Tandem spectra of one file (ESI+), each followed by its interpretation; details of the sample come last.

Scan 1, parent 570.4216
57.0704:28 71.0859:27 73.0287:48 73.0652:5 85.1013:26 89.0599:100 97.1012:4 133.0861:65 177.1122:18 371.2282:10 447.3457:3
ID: Likely formula C28H56O10 ([M+NH4]+, ion C28H60NO10+). tR 2.5 min.
Fragment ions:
57.0704 = C4H9+
71.0859 = C5H11+
73.0287 = C3H5O2+
73.0652 = C4H9O+
85.1013 = C6H13+
89.0599 = C4H9O2+
133.0861 = C6H13O3+
177.1122 = C8H17O4+
371.2282 = C16H35O9+
Candidates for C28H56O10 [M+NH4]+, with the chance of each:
0.25 CCCCCCCCCCCC(=O)OCCOCCOCCOCCOCCOCCOCCOCCO
0.75 other

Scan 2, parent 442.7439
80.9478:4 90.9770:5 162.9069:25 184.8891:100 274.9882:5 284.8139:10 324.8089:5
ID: Likely inorganic or metal-containing ion. tR 2.9 min.

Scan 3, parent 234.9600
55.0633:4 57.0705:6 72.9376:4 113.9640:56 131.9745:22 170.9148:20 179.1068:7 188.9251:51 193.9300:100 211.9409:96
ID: Likely inorganic or metal-containing ion. tR 3.4 min.

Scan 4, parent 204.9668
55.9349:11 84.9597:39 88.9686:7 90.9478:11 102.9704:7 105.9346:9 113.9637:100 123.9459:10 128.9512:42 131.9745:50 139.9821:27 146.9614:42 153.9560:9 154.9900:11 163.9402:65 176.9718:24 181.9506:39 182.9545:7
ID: Likely inorganic or metal-containing ion. tR 3.6 min.

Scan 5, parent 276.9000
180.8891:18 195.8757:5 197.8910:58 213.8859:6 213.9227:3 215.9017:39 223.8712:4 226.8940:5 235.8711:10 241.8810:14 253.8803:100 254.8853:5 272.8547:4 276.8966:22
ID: Likely inorganic or metal-containing ion. tR 3.8 min.

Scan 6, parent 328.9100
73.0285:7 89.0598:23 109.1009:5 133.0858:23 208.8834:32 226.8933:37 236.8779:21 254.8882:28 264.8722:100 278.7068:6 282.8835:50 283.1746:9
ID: Likely inorganic or metal-containing ion. tR 4.0 min.

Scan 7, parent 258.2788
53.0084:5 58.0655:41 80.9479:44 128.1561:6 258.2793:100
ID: Ion formula probably C16H36NO+. tR 5.2 min.

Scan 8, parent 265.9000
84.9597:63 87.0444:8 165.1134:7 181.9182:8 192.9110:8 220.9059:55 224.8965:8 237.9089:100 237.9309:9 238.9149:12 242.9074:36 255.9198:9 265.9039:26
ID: Likely inorganic or metal-containing ion. tR 6.5 min.

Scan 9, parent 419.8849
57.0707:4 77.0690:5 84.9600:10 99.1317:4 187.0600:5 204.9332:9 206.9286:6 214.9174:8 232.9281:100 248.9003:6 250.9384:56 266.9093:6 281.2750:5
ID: Likely inorganic or metal-containing ion. tR 6.6 min.

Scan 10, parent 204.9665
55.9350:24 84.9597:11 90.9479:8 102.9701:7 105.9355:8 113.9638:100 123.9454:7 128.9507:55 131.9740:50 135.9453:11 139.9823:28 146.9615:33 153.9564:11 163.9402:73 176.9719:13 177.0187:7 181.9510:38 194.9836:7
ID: Likely inorganic or metal-containing ion. tR 6.7 min.

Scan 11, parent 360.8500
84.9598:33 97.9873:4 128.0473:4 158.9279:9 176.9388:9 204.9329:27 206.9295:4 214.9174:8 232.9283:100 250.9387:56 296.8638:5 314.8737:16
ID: Likely inorganic or metal-containing ion. tR 6.7 min.

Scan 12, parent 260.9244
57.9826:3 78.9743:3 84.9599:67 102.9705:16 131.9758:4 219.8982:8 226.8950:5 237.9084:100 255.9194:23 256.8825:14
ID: Likely inorganic or metal-containing ion. tR 6.9 min.

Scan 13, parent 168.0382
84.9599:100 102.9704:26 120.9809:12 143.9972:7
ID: Likely inorganic or metal-containing ion. tR 7.9 min.

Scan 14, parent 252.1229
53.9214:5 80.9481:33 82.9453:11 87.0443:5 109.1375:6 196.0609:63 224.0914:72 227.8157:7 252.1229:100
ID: Tentatively CCOC(=O)c1cc(C(=O)OCC)c(C)nc1C or a related isomer (C13H17NO4, [M+H]+). tR 8.3 min.
Fragment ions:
87.0443 = C4H7O2+
196.0609 = C9H10NO4+
224.0914 = C11H14NO4+
252.1229 = C13H18NO4+ (precursor)
Candidates, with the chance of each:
0.38 CCOC(=O)c1cc(C(=O)OCC)c(C)nc1C as [M+H]+
0.06 diethyl 1-ethylpyridin-1-ium-3,5-dicarboxylate, CCOC(=O)c1cc(C(=O)OCC)c[n+](CC)c1 as [M]+
0.56 other

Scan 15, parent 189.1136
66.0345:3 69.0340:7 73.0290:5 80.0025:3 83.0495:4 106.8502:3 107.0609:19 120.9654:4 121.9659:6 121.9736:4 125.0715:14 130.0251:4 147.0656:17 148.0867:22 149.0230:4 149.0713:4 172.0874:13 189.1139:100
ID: Composition C10H13N4+; not identified further. tR 9.0 min.

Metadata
MS platform: Q Exactive
Sample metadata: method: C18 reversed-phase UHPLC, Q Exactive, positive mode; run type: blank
Study: EMP 500 Metabolomics
